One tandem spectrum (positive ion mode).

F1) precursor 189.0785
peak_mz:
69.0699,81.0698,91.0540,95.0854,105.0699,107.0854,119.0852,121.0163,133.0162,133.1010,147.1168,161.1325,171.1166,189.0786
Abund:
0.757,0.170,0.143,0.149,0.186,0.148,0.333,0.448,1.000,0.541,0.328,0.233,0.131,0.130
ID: Losses from the precursor: C4H8 to 133.0162, C5H8 to 121.0163. Small ions: 119.0852 C9H11+, 107.0854 C8H11+, 95.0854 C7H11+, 81.0698 C6H9+, 69.0699 C5H9+. RT = 805 s

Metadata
Species: Homo sapiens
Preparation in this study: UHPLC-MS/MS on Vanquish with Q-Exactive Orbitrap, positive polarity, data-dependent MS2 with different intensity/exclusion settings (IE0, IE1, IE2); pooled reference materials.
Sample: method: LC-MS/MS positive, data-dependent MS2 setting IE2; material: serum (reference material SRM 909c)
Dataset: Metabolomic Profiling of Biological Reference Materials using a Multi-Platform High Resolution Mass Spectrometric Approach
